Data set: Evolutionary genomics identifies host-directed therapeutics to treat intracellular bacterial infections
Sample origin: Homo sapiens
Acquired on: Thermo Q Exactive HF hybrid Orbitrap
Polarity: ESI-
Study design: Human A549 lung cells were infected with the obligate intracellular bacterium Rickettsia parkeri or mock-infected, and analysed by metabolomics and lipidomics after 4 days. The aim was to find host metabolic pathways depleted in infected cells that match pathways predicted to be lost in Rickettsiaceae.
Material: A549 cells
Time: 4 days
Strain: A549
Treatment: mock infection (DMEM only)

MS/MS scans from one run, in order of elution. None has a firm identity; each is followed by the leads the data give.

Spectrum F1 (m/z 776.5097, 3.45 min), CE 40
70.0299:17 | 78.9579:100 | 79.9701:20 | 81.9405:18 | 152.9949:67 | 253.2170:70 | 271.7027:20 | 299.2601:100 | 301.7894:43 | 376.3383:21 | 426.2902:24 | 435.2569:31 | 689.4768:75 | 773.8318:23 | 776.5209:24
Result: The ion is C40H75NO11P-.

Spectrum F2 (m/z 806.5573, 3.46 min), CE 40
59.0126:17 | 61.9869:13 | 253.2175:100 C16H29O2- | 271.2281:40 C16H31O3- | 285.8083:10 | 301.7697:16 | 301.8036:22 | 351.9009:10 | 732.5167:38 C39H75NO9P- (C3H6O2 lost)
Result: Tentative composition C42H81NO11P-.

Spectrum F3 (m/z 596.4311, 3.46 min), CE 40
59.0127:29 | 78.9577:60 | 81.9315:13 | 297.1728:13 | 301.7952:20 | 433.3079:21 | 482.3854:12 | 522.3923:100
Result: Ion C30H63NO8P-, likely [M+CH3COO]- of C28H60NO6P; structure open.

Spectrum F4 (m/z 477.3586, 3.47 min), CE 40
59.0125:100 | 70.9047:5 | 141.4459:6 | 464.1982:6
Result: Tentative composition C29H49O5-. A better scan would help confirm this.

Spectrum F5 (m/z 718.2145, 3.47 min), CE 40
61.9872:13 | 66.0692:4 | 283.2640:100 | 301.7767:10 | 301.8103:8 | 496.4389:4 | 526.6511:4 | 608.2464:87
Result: Candidate ion formulas, none certain: C29H40N3O16S-, score 0.51.

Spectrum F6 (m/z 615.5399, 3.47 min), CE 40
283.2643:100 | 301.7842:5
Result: Candidate ion formulas, none certain: C37H75O4S-, score 0.09.

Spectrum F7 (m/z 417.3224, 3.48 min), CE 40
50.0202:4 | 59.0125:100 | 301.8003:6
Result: Tentative composition C23H45O6-. This ion alone may not settle the call.

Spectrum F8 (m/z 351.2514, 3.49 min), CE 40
283.2294:6 | 283.2641:100 C18H35O2- (CHNaO2 lost) | 351.2525:37 C19H36NaO4- (precursor)
Result: Tentative composition C19H36NaO4-. This ion alone may not settle the call.
